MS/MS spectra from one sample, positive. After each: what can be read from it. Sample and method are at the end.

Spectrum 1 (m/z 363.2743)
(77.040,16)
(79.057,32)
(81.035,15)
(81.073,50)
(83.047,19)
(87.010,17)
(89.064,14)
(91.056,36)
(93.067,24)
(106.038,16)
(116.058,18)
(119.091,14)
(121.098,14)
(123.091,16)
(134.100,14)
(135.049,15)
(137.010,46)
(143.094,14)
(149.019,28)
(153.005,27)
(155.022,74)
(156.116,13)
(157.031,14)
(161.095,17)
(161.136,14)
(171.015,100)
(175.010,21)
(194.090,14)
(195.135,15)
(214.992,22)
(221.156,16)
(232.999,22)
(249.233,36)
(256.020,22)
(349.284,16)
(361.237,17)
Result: Low-mass fragments fit 77.040 C6H5+. It comes off at 3.8 min.

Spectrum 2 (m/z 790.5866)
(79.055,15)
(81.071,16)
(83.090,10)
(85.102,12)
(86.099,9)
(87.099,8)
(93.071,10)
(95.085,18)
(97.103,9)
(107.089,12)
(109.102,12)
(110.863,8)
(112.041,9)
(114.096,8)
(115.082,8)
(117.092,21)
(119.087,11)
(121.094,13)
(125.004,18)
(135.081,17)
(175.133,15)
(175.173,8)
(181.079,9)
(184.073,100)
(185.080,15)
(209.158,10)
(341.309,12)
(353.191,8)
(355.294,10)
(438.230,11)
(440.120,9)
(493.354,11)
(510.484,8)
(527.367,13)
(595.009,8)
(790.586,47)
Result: Low-mass fragments fit 112.041 C5H6NO2+, 109.102 C8H13+, 97.103 C7H13+, 93.071 C7H9+, 85.102 C6H13+, 81.071 C6H9+, 79.055 C6H7+. It comes off at 3.6 min.

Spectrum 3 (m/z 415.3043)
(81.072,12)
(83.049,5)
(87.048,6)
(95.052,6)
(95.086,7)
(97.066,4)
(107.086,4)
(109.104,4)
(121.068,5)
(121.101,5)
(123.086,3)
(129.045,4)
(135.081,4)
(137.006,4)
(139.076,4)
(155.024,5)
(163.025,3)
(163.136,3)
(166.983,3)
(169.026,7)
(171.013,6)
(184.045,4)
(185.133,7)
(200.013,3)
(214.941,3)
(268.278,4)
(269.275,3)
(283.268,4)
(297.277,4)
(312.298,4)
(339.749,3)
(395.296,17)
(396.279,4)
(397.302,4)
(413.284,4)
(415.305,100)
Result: Losses from the precursor: HF to 395.296. Low-mass fragments fit 107.086 C8H11+, 95.086 C7H11+. It comes off at 3.8 min.

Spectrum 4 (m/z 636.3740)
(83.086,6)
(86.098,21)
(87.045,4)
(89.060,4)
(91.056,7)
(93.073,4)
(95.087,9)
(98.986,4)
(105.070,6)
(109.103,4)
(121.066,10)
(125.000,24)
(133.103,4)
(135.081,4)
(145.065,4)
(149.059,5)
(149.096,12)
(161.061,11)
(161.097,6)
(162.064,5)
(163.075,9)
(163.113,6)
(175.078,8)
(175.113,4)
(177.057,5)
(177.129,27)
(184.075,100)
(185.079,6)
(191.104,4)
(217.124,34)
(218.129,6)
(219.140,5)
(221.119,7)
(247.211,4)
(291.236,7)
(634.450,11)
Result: Low-mass fragments fit 105.070 C8H9+, 95.087 C7H11+, 86.098 C5H12N+, 83.086 C6H11+. It comes off at 3.8 min.

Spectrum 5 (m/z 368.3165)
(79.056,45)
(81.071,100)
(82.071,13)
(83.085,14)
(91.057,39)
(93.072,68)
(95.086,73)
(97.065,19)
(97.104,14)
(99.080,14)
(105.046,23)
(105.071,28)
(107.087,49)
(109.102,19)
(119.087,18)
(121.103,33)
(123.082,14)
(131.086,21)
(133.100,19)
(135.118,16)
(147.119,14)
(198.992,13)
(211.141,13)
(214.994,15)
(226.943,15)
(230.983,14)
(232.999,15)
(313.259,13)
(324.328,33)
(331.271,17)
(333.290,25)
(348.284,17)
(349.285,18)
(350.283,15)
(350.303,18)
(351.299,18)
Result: Ion formula probably C22H42NO3+. (p = 0.89). It comes off at 3.8 min.
Peak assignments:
  81.071 = C6H9+
  83.085 = C6H11+
  95.086 = C7H11+
  97.065 = C6H9O+
  99.080 = C6H11O+
  105.071 = C8H9+
  107.087 = C8H11+
  109.102 = C8H13+
  119.087 = C9H11+
  121.103 = C9H13+
  123.082 = C8H11O+
  131.086 = C10H11+
  133.100 = C10H13+
  135.118 = C10H15+
  324.328 = C21H42NO+ (CO2 lost)
  350.303 = C22H40NO2+ (H2O lost)

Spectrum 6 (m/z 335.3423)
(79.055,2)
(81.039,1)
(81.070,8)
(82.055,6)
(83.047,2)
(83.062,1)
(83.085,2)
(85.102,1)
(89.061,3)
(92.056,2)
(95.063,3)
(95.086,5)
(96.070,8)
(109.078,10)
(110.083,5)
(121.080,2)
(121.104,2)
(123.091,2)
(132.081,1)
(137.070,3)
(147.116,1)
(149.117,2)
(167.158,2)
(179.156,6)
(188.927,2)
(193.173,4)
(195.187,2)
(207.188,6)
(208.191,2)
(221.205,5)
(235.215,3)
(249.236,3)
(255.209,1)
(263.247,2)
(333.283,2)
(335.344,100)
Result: Low-mass fragments fit 132.081 C9H10N+, 95.086 C7H11+, 89.061 C4H9O2+, 85.102 C6H13+, 83.085 C6H11+, 83.062 C4H7N2+, 79.055 C6H7+. Possible markers: 89.061 (polyethylene glycol unit). It comes off at 3.7 min.

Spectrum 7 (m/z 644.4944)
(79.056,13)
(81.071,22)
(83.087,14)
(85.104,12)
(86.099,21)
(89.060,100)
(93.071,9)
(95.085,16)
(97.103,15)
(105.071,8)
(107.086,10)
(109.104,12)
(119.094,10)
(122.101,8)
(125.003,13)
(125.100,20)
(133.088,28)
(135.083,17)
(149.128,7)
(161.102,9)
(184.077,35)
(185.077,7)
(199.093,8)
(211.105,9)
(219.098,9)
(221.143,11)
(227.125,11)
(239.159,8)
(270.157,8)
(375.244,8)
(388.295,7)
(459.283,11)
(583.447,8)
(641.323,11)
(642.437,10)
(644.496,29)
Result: Ion formula probably C32H70NO11+. (p = 0.75). It comes off at 3.8 min.
Peak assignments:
  81.071 = C6H9+
  83.087 = C6H11+
  89.060 = C4H9O2+
  93.071 = C7H9+
  95.085 = C7H11+
  105.071 = C8H9+
  107.086 = C8H11+
  184.077 = C12H10NO+
  270.157 = C10H24NO7+
  459.283 = C20H43O11+
  583.447 = C30H63O10+ (C2H7NO lost)
  644.496 = C32H70NO11+ precursor

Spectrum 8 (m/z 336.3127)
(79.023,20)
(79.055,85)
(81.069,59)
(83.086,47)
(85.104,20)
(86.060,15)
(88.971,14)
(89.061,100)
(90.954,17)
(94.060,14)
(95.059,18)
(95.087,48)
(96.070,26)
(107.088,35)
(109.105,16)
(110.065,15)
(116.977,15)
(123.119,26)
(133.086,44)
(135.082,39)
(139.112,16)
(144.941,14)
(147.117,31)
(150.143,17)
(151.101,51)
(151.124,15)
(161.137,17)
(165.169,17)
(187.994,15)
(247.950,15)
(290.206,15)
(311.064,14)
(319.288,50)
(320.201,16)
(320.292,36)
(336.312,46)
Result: Losses from the precursor: NH3 to 319.288. Low-mass fragments fit 151.124 C9H15N2+, 95.087 C7H11+, 89.061 C4H9O2+, 86.060 C4H8NO+, 83.086 C6H11+, 79.055 C6H7+. Possible markers: 89.061 (polyethylene glycol unit). It comes off at 3.9 min.

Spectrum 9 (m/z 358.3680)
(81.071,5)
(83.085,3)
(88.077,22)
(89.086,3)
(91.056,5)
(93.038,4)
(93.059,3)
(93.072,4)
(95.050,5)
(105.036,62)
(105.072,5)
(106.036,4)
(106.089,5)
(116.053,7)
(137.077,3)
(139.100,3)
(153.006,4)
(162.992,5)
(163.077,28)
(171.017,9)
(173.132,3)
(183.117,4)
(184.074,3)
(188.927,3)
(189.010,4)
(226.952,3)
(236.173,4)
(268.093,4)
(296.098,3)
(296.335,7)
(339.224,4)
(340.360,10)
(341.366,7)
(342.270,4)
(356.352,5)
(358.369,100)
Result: Ion formula probably C22H48NO2+. It comes off at 3.8 min.

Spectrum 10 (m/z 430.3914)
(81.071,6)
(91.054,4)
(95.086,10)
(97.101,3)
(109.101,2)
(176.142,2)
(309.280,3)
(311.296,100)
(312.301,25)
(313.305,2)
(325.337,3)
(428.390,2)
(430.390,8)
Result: [M]+ of C25H52NO4; a weak lead is bis(2-hydroxyethyl)-methyl-(2-octadecanoyloxyethyl)azanium, CCCCCCCCCCCCCCCCCC(=O)OCC[N+](C)(CCO)CCO or something close to it. (p = 0.58). It comes off at 3.8 min.
Chance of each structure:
  bis(2-hydroxyethyl)-methyl-(2-octadecanoyloxyethyl)azanium, CCCCCCCCCCCCCCCCCC(=O)OCC[N+](C)(CCO)CCO as [M]+: 58%
  2-(2-prop-2-enoxyethoxy)ethyl octadecanoate, C=CCOCCOCCOC(=O)CCCCCCCCCCCCCCCCC as [M+NH4]+: 4%
  2-[2-[2-(methylamino)ethoxy]ethoxy]ethyl octadecanoate, CCCCCCCCCCCCCCCCCC(=O)OCCOCCOCCNC as [M+H]+: 3%
  other: 35%
Peak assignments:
  81.071 = C6H9+
  95.086 = C7H11+
  311.296 = C20H39O2+
  430.390 = C25H52NO4+ precursor

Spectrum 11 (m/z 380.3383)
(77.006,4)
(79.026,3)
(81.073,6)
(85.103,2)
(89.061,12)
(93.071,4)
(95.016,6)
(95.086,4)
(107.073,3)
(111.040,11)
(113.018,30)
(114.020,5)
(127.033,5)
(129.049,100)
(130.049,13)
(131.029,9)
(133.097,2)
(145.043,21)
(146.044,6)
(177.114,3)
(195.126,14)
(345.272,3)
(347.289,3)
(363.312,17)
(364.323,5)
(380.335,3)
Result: Losses from the precursor: NH3 to 363.312. Low-mass fragments fit 89.061 C4H9O2+. It comes off at 3.9 min.

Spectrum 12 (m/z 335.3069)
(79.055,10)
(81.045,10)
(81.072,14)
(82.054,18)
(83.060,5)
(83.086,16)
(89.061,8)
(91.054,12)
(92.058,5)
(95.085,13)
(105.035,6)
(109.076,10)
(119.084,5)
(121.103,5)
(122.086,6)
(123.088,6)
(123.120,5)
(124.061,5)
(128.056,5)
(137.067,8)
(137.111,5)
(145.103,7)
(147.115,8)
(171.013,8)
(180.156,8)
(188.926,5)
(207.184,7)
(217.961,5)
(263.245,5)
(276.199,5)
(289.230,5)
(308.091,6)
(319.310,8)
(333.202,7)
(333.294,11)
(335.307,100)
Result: Low-mass fragments fit 121.103 C9H13+, 89.061 C4H9O2+, 83.086 C6H11+, 81.045 C4H5N2+, 79.055 C6H7+. Possible markers: 89.061 (polyethylene glycol unit). It comes off at 3.7 min.

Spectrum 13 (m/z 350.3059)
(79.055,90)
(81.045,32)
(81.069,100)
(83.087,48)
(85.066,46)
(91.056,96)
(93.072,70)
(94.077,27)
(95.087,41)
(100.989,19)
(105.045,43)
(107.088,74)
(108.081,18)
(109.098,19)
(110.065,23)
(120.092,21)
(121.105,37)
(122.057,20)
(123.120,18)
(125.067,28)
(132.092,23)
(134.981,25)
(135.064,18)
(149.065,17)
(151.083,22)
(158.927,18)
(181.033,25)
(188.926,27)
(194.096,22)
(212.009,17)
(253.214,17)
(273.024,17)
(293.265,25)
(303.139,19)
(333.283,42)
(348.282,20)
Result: Probably NAE 20:3, C22H39NO2, as [M+H]+. Some main peaks are unassigned, so the spectrum may be mixed. It comes off at 3.6 min.

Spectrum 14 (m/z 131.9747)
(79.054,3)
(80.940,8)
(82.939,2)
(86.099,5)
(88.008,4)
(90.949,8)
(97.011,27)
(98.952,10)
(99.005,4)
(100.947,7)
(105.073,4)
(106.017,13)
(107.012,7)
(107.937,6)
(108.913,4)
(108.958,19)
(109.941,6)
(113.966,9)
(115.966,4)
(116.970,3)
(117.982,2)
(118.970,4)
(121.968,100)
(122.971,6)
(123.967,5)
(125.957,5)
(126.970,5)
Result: Reads as inorganic or metal-containing ion. (p = 0.80). It comes off at 3.7 min.

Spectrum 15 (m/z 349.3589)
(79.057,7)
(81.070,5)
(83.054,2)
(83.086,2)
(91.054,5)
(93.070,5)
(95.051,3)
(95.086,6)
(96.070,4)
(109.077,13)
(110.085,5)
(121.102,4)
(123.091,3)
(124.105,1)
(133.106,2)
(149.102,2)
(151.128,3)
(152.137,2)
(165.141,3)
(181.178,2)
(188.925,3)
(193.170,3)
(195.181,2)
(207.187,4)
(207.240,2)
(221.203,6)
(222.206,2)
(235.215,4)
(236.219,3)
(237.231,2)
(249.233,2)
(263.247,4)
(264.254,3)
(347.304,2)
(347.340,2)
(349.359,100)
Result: Low-mass fragments fit 121.102 C9H13+, 109.077 C6H9N2+, 95.086 C7H11+, 91.054 C7H7+, 83.086 C6H11+, 81.070 C6H9+. Possible markers: 91.054 (benzyl or tropylium). It comes off at 3.8 min.

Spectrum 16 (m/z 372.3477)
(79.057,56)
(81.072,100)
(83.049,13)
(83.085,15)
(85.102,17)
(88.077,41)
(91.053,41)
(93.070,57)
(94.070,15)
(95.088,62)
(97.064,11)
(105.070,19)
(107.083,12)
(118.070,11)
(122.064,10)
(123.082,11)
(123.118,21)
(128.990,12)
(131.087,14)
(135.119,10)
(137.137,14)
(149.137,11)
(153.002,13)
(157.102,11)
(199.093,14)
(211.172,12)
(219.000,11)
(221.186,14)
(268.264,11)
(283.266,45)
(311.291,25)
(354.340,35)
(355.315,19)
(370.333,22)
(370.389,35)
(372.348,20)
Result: Ion formula probably C22H46NO3+. Some main peaks are unassigned, so the spectrum may be mixed. It comes off at 3.7 min.

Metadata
MS platform: maXis
Run type: blank
Study: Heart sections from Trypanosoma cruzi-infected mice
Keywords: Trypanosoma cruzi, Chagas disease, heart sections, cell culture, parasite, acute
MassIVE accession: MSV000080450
